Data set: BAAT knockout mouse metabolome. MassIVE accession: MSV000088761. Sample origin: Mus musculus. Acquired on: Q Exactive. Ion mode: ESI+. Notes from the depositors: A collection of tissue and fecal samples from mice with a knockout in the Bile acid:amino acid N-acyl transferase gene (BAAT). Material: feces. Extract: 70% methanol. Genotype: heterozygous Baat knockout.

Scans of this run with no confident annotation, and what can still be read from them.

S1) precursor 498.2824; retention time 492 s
313.2731: 100 C19H37O3+, 88.0392: 73 C3H6NO2+,
57.0701: 37 C4H9+, 106.0498: 36 C3H8NO3+,
155.0103: 34 C3H8O5P+, 98.9842: 28 H4O4P+,
393.2388: 26 C19H38O6P+, 71.0856: 22 C5H11+,
60.0445: 13 C2H6NO+, 95.0854: 12 C7H11+,
85.1010: 11 C6H13+, 69.0699: 10 C5H9+,
326.2692: 8 C19H36NO3+, 173.0213: 8 C3H10O6P+,
67.0543: 7 C5H7+, 55.0544: 7 C4H7+,
57.0337: 7 C3H5O+, 109.1009: 7 C8H13+
ID: A weak lead: LPS 16:0, C22H44NO9P, [M+H]+.

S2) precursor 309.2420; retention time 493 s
277.2158: 100 C18H29O2+, 81.0334: 48 C5H5O+,
67.0542: 46 C5H7+, 81.0698: 42 C6H9+,
151.1118: 37 C10H15O+, 69.0698: 35 C5H9+,
95.0491: 31 C6H7O+, 93.0698: 29 C7H9+,
79.0542: 27 C6H7+, 55.0545: 24 C4H7+,
107.0855: 20 C8H11+, 95.0855: 16 C7H11+,
109.1010: 16 C8H13+, 59.0493: 16 C3H7O+,
105.0697: 16 C8H9+, 133.1012: 15 C10H13+,
83.0490: 13 C5H7O+, 135.1168: 13 C10H15+
ID: A weak lead: FA 18:3;O methyl ester, C19H32O3, [M+H]+.

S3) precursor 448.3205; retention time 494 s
121.0647: 100 C8H9O+, 93.0699: 22 C7H9+,
81.0697: 17 C6H9+, 67.0543: 14 C5H7+,
79.0539: 13 C6H7+, 95.0854: 12 C7H11+,
138.0915: 12 C8H12NO+, 448.3191: 11 C28H43NNaO2+ (precursor),
105.0699: 11 C8H9+, 57.0701: 8 C4H9+,
103.0541: 7 C8H7+, 107.0854: 7 C8H11+,
131.0856: 7 C10H11+, 69.0700: 7 C5H9+,
119.0856: 6 C9H11+, 135.1167: 6 C10H15+,
109.1012: 6 C8H13+, 95.0491: 6 C6H7O+
ID: Best ion formula, uncertain: C28H43NNaO2+.

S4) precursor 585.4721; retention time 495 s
279.2317: 100 C18H31O2+, 81.0699: 94 C6H9+,
95.0855: 84 C7H11+, 297.2427: 77 C18H33O3+,
67.0543: 76 C5H7+, 109.1011: 49 C8H13+,
69.0700: 38 C5H9+, 55.0545: 33 C4H7+,
567.4600: 32 C34H63O6+, 93.0702: 30 C7H9+,
123.1169: 26 C9H15+, 83.0855: 24 C6H11+,
261.2216: 24 C18H29O+, 121.1011: 22 C9H13+,
97.1012: 21 C7H13+, 79.0542: 19 C6H7+,
253.2155: 19 C16H29O2+, 135.1168: 18 C10H15+
ID: Best ion formula, uncertain: C34H65O7+.

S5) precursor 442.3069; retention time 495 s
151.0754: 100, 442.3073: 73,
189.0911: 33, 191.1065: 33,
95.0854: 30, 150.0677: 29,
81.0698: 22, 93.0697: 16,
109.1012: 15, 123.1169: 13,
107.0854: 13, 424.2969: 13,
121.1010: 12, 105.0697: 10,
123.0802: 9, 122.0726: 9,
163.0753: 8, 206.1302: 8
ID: Mass differences fit H2O to 424.2969. Ranked ion formulas (unconfirmed): C26H40N3O3+ (score 0.63, explains 100%). The first would be C26H39N3O3 as [M+H]+. Under C26H40N3O3+: peaks explained: 424.2969 C26H38N3O2+, 191.1065 C12H15O2+, 189.0911 C12H13O2+, 163.0753 C10H11O2+, 151.0754 C9H11O2+, 123.1169 C9H15+, 123.0802 C8H11O+, 121.1010 C9H13+, 109.1012 C8H13+, 107.0854 C8H11+, 105.0697 C8H9+, 95.0854 C7H11+, 93.0697 C7H9+, 81.0698 C6H9+.

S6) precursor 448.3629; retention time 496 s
121.0648: 100 C8H9O+, 95.0855: 38 C7H11+,
81.0698: 33 C6H9+, 67.0543: 30 C5H7+,
91.0542: 24 C7H7+, 247.2421: 21,
93.0697: 21 C7H9+, 79.0541: 19 C6H7+,
55.0545: 18 C4H7+, 339.2896: 17 C21H39O3+,
138.0910: 16, 109.1010: 16 C8H13+,
69.0700: 14 C5H9+, 57.0337: 14 C3H5O+,
71.0856: 13 C5H11+, 91.0665: 12,
121.1010: 12 C9H13+, 89.0596: 10
ID: Best ion formula, uncertain: C24H50NO6+. Another ion of the same compound would help confirm this.

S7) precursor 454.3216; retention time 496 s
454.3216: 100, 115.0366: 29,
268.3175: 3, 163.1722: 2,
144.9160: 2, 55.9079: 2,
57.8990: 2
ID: Best ion formula, uncertain: C24H46NaO6+. What was isolated is the M+1 isotope of that ion.

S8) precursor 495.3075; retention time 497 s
98.9841: 100 H4O4P+, 155.0102: 89 C3H8O5P+,
173.0206: 17 C3H10O6P+, 95.0855: 15 C7H11+,
229.0477: 14 C6H14O7P+, 81.0698: 13 C6H9+,
57.0336: 11 C3H5O+, 67.0541: 8 C5H7+,
69.0699: 8 C5H9+, 109.1009: 6 C8H13+,
97.1012: 6 C7H13+, 58.0652: 5,
91.0607: 4, 75.0441: 4,
79.0541: 4, 247.0590: 4,
55.0545: 3, 116.9954: 3
ID: C24H48O8P+; most likely C24H47O8P as [M+H]+. No structure assigned. Class: Glycerophospholipids.

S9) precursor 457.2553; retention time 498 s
285.2421: 100 C17H33O3+, 57.0701: 31 C4H9+,
98.9840: 25 H4O4P+, 95.0855: 19 C7H11+,
71.0855: 19 C5H11+, 155.0101: 16 C3H8O5P+,
115.0365: 15, 81.0699: 14 C6H9+,
57.0336: 13 C3H5O+, 67.0543: 10 C5H7+,
69.0698: 10 C5H9+, 85.1009: 8 C6H13+,
86.0965: 7, 107.0855: 7 C8H11+,
109.1012: 6 C8H13+, 167.0695: 6 C9H11O3+,
421.2354: 6 C20H38O7P+, 185.2379: 5
ID: A weak lead: LPG 14:0, C20H41O9P, [M+H]+.

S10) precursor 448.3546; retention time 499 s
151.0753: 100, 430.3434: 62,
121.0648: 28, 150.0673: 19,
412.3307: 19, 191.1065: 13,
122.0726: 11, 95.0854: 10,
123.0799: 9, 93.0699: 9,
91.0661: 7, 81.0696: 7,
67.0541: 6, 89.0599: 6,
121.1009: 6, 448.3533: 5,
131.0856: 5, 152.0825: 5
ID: Mass differences fit H2O to 430.3434. Ranked ion formulas (unconfirmed): C24H51NO4P+ (score 0.59, explains 90%); C26H46N3O3+ (score 0.11, explains 90%). The first would be C24H50NO4P as [M+H]+. Under C24H51NO4P+: assigned ions: 430.3434 C24H49NO3P+, 131.0856 C10H11+, 123.0799 C8H11O+, 121.1009 C9H13+, 121.0648 C8H9O+, 95.0854 C7H11+, 93.0699 C7H9+, 81.0696 C6H9+, 67.0541 C5H7+.

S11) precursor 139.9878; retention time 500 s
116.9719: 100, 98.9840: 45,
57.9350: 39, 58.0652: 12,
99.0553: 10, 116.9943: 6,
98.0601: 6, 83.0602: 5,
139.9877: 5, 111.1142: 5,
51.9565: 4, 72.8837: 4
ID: Reads as inorganic or metal-containing ion.

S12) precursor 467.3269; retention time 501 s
188.0705: 100 C11H10NO2+, 146.0599: 50 C9H8NO+,
159.0915: 46 C10H11N2+, 205.0970: 44 C11H13N2O2+,
132.0806: 13 C9H10N+, 144.0807: 11 C10H10N+,
467.3237: 10 C29H43N2O3+ (precursor), 170.0601: 10 C11H8NO+,
118.0653: 10 C8H8N+, 294.3161: 9,
421.3212: 9 C28H41N2O+, 67.0543: 8 C5H7+,
130.0654: 6 C9H8N+, 55.0545: 5 C4H7+,
81.0697: 5 C6H9+, 312.3245: 5,
295.3191: 4, 91.0665: 4
ID: A weak lead: FA 18:2 amide of tryptophan, C29H42N2O3, [M+H]+.

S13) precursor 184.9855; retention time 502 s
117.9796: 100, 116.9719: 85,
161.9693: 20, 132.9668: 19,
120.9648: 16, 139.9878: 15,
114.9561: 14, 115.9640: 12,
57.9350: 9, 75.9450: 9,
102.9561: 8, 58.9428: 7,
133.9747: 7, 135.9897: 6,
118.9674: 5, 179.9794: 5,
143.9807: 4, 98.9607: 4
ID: Reads as inorganic or metal-containing ion.

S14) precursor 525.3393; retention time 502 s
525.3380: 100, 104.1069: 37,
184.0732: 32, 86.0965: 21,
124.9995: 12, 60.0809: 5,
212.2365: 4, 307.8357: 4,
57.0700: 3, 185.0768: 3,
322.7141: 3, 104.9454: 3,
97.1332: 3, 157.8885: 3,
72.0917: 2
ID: By mass alone: 104.1069 C5H14NO+, 86.0965 C5H12N+, 60.0809 C3H10N+, 57.0700 C4H9+. Often a marker: 104.1069 (choline); isomers are possible.

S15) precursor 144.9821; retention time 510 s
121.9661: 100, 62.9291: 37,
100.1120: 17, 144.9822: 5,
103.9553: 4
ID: Reads as inorganic or metal-containing ion.
